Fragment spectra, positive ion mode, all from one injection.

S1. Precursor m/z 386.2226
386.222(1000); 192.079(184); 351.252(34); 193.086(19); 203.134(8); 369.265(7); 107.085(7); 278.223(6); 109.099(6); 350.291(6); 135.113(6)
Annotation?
Ion formula probably C25H28N3O+. A better scan would help confirm this. RT 302 s.

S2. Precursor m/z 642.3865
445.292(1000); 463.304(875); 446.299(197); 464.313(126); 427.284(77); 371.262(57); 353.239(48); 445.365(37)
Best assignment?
Ion formula probably C33H56NO11+. A better scan would help confirm this. RT 304 s.

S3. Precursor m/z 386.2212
386.222(1000) (C25H28N3O+ precursor); 192.081(223) (C14H10N+); 193.084(21); 351.250(10)
Best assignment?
Ion formula probably C25H28N3O+. Estimated probability 0.61. RT 300 s.

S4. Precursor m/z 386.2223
386.222(1000) (C25H28N3O+ precursor); 192.081(222) (C14H10N+); 193.085(35); 351.249(11)
Identity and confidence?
Ion formula probably C25H28N3O+. Estimated probability 0.61. RT 299 s.

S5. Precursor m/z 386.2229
386.221(1000) (C25H28N3O+ precursor); 192.081(190) (C14H10N+); 193.084(22); 192.113(13) (C10H14N3O+); 277.216(6)
What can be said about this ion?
Likely formula C25H27N3O ([M+H]+, ion C25H28N3O+). A better scan would help confirm this. Estimated probability 0.85. RT 301 s.
Possible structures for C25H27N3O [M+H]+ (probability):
36% CCCCC1=NC2(CCCC2)C(=O)N1Cc1ccc(-c2ccccc2C#N)cc1
4% CCCCc1nc(C(C)C)cc(=O)n1Cc1ccc(-c2ccccc2C#N)cc1
3% CCCCc1nc(C)c(CC)c(=O)n1Cc1ccc(-c2ccccc2C#N)cc1
57% other

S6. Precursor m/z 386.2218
386.222(1000) (C25H28N3O+ precursor); 192.081(136) (C14H10N+); 351.253(32); 193.084(22); 369.279(20); 207.139(13); 352.258(12); 121.105(11); 215.145(11); 145.096(10); 369.227(9); 109.102(9); 207.115(8); 181.116(7); 105.068(6); 277.218(6); 133.099(6); 151.070(6); 125.108(6); 260.204(6); 349.385(6); 95.081(6); 208.929(6); 371.874(6); 88.074(6); 123.076(6); 111.079(5); 167.104(5)
Which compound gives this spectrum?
Likely formula C25H27N3O ([M+H]+, ion C25H28N3O+). Estimated probability 0.75. RT 303 s.
Possible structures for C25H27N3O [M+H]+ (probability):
46% CCCCC1=NC2(CCCC2)C(=O)N1Cc1ccc(-c2ccccc2C#N)cc1
4% CCCCc1nc(CCC)cc(=O)n1Cc1ccc(-c2ccccc2C#N)cc1
50% other

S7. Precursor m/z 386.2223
386.221(1000) (C25H28N3O+ precursor); 192.080(158) (C14H10N+); 193.087(25); 277.213(9)
Which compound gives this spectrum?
Ion formula probably C25H28N3O+. Estimated probability 0.66. RT 298 s.

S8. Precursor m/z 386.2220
386.222(1000) (C25H28N3O+ precursor); 192.081(164) (C14H10N+); 351.254(27); 369.254(11); 133.106(7); 277.219(7); 119.084(7); 193.078(7); 165.129(6); 95.089(6); 109.067(5); 259.193(5)
Best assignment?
Likely formula C25H27N3O ([M+H]+, ion C25H28N3O+). A better scan would help confirm this. Estimated probability 0.70. RT 303 s.
Possible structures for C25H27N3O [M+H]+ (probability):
29% CCCCC1=NC2(CCCC2)C(=O)N1Cc1ccc(-c2ccccc2C#N)cc1
71% other

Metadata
Sample origin: Euphorbia hirta
MS platform: Maxis II q-TOF
Preparation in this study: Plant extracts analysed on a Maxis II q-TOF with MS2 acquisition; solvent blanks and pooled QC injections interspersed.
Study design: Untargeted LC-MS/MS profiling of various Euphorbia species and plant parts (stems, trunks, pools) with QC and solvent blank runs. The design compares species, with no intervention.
Title: Various plant parts
